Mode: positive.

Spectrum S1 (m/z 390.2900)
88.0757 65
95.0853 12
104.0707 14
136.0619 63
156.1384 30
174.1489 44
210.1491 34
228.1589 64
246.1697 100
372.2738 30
Small ions: 174.1489 C9H20NO2+, 156.1384 C9H18NO+, 104.0707 C4H10NO2+, 95.0853 C7H11+, 88.0757 C4H10NO+. Formula: undetermined. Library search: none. tR 217 s.

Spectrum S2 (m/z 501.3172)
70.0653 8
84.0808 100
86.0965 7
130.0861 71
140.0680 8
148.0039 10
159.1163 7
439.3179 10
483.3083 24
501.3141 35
Neutral losses: H2O to 483.3083. Small ions: 159.1163 C12H15+, 130.0861 C6H12NO2+, 86.0965 C5H12N+, 84.0808 C5H10N+, 70.0653 C4H8N+. Formula: undetermined. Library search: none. tR 217 s.

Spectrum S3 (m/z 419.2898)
84.0808 53 C5H10N+
86.0967 3 C5H12N+
130.0862 13 C6H12NO2+
136.0621 5
272.2003 45 C18H26NO+
273.2054 3
290.2106 53 C18H28NO2+
304.2274 3 C19H30NO2+
374.2682 24 C23H36NO3+ (CH3NO lost)
419.2903 100 precursor
Ion formula probably C24H39N2O4+. This ion alone may not settle the call. Confidence 0.59. tR 217 s.

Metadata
Organism: Mus musculus
Mass spectrometer: Q Exactive
Material: stool
Method: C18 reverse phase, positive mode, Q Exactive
Latitude and longitude as deposited: 42.06 N, 87.67 W
Treatment: BBS (control)
Extract: methanol-water (1:1)
Sleep: ad libitum
Time: post stress
Strain: C57BL/6N
Data set: ONR Primary - Stool
Tags: sleep, GNPS, ONR, Stool, Metabolomics
Accession: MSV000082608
